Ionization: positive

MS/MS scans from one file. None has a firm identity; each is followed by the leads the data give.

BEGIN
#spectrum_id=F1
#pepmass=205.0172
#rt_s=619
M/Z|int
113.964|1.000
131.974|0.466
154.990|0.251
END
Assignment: Reads as inorganic or metal-containing ion.

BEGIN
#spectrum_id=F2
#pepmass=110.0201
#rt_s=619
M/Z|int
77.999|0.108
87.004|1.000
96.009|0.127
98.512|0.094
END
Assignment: Reads as magnesium adduct ion (MgC2H4N3O+).

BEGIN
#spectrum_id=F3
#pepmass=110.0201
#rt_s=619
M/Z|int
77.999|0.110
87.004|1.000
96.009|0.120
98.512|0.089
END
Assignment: Reads as magnesium adduct ion (MgC2H4N3O+).

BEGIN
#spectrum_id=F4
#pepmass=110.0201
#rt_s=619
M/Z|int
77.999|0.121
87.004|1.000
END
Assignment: Reads as magnesium adduct ion (MgC2H4N3O+). This scan alone may not settle the call.

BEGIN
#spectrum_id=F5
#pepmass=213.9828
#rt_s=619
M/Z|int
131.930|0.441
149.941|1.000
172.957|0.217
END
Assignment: Reads as inorganic or metal-containing ion.

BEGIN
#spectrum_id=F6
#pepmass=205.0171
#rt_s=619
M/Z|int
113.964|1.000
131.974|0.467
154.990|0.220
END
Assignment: Reads as inorganic or metal-containing ion.

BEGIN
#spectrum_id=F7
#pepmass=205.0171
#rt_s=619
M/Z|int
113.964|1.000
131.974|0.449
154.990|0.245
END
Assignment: Reads as inorganic or metal-containing ion.

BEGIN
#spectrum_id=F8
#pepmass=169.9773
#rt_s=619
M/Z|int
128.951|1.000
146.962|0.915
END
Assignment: Reads as inorganic or metal-containing ion. This scan alone may not settle the call.

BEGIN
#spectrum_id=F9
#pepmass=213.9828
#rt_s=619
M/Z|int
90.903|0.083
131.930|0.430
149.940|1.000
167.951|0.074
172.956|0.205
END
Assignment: Reads as inorganic or metal-containing ion.

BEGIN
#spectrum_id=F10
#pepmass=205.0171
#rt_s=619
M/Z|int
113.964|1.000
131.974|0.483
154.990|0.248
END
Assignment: Reads as inorganic or metal-containing ion.

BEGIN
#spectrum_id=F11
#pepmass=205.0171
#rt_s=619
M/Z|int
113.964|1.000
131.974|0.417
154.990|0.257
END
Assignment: Reads as inorganic or metal-containing ion.

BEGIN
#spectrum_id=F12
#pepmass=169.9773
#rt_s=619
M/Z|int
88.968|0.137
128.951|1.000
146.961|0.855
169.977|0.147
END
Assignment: Reads as inorganic or metal-containing ion.

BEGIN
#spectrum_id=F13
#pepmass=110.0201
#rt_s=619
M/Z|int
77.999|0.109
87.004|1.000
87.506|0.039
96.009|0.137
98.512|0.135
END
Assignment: Reads as magnesium adduct ion (MgC2H4N3O+).

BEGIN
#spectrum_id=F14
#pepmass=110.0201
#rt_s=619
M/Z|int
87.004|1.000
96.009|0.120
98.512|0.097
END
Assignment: Reads as magnesium adduct ion (MgC2H4N3O+). This scan alone may not settle the call.

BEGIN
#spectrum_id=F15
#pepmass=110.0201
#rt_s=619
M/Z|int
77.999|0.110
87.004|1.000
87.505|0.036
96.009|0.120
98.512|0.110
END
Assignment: Reads as magnesium adduct ion (MgC2H4N3O+).

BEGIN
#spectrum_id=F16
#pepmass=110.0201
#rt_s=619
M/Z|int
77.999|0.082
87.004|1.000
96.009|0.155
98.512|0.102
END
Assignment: Reads as magnesium adduct ion (MgC2H4N3O+).

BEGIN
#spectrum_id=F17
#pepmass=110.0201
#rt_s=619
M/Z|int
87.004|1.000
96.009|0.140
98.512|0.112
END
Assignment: Reads as magnesium adduct ion (MgC2H4N3O+). This scan alone may not settle the call.

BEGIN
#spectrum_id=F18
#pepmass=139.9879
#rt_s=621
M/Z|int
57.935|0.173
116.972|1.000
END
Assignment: Reads as inorganic or metal-containing ion. This scan alone may not settle the call.

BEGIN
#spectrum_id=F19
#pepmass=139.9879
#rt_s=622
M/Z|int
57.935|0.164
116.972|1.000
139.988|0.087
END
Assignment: Reads as inorganic or metal-containing ion. This scan alone may not settle the call.

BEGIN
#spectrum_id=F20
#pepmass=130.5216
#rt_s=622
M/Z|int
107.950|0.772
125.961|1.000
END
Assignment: Reads as inorganic or metal-containing ion. This scan alone may not settle the call.

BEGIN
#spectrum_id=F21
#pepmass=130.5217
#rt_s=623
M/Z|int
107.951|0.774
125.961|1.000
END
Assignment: Reads as inorganic or metal-containing ion. This scan alone may not settle the call.

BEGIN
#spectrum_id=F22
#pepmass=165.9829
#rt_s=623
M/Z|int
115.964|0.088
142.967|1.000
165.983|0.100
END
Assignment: Reads as inorganic or metal-containing ion. This scan alone may not settle the call.

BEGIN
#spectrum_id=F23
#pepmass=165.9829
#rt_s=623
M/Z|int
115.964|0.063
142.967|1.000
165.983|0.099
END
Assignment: Reads as inorganic or metal-containing ion. This scan alone may not settle the call.

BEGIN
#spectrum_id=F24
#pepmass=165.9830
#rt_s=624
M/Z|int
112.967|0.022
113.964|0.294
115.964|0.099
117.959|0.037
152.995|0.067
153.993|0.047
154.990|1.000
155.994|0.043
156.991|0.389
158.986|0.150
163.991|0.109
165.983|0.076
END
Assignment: Reads as inorganic or metal-containing ion. This scan alone may not settle the call.

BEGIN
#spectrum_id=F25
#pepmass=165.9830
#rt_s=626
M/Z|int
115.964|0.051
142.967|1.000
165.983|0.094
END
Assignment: Reads as inorganic or metal-containing ion. This scan alone may not settle the call.

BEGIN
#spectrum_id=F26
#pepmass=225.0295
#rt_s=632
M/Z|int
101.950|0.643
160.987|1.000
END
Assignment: Reads as inorganic or metal-containing ion. This scan alone may not settle the call.

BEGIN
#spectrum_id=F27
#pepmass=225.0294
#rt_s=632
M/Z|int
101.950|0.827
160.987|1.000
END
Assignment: Reads as inorganic or metal-containing ion. This scan alone may not settle the call.

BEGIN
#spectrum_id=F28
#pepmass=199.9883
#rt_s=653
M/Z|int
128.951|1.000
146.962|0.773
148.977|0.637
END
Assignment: Reads as inorganic or metal-containing ion. This scan alone may not settle the call.

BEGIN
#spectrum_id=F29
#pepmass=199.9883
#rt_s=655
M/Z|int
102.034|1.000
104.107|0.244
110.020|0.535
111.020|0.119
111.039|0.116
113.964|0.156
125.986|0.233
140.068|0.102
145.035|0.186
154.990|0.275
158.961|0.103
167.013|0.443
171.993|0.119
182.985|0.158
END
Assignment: Reads as inorganic or metal-containing ion. This scan alone may not settle the call.

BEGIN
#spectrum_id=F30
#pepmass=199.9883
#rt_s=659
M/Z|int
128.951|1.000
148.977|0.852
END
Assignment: Reads as inorganic or metal-containing ion. This scan alone may not settle the call.
